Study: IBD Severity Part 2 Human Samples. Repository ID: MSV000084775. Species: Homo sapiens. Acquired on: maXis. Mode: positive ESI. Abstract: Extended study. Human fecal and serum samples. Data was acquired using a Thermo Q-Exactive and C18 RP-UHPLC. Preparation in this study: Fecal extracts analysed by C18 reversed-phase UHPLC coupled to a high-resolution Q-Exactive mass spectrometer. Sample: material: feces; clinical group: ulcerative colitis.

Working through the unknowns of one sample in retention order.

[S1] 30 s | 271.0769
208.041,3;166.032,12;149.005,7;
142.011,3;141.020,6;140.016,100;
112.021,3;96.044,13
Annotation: Likely 3-(Cystein-S-yl)paracetamol, CC(=O)Nc1ccc(O)c(SCC(N)C(=O)O)c1 (C11H14N2O4S, [M+H]+). Likely class: Carboxylic acids and derivatives.
Candidates for C11H14N2O4S [M+H]+, with the chance of each: 3-(Cystein-S-yl)paracetamol, CC(=O)Nc1ccc(O)c(SCC(N)C(=O)O)c1, p=73% | CC(=O)Nc1ccc(O)cc1SCC(N)C(=O)O, p=4% | something else, p=23%
Peak formulas, by exact mass: 96.044 C5H6NO+ | 140.016 C6H6NOS+ | 149.005 C8H5OS+ | 166.032 C8H8NOS+

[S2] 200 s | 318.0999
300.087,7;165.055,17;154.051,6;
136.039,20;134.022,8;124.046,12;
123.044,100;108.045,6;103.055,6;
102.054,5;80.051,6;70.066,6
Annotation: Low-mass fragments fit 123.044 C7H7O2+, 108.045 C6H6NO+, 102.054 C4H8NO2+. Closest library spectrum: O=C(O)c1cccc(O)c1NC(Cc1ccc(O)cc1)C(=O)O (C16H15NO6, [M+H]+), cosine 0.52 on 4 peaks; too weak to name it.

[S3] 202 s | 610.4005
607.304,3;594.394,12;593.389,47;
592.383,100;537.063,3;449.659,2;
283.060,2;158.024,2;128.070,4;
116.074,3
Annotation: Best ion formula, uncertain: C33H56NO9+. This scan alone may not settle the call.
Peak formulas, by exact mass: 592.383 C33H54NO8+ loss of H2O | 593.389 C33H55NO8+•

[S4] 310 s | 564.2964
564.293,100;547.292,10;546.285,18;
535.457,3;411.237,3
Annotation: Best ion formula, uncertain: C31H43NNaO7+.

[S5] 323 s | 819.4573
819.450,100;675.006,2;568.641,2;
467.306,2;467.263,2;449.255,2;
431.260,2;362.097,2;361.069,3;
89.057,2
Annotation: The ion is C42H68NaO14+.

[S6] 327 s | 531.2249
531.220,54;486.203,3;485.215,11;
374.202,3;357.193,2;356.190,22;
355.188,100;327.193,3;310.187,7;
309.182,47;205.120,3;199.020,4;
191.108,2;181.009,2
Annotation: C26H36NaO10+; most likely C26H36O10 as [M+Na]+. No structure assigned.
Peak formulas, by exact mass: 199.020 C6H8NaO6+ | 309.182 C19H26NaO2+ | 531.220 C26H36NaO10+ (precursor)

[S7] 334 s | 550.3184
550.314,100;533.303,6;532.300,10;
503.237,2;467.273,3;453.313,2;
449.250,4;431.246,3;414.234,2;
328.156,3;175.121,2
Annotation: Best ion formula, uncertain: C31H45NNaO6+.

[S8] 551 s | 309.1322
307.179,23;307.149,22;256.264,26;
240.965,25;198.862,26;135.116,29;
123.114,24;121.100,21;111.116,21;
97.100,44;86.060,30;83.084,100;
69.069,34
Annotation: Low-mass fragments fit 135.116 C10H15+, 121.100 C9H13+, 86.060 C4H8NO+, 69.069 C5H9+.
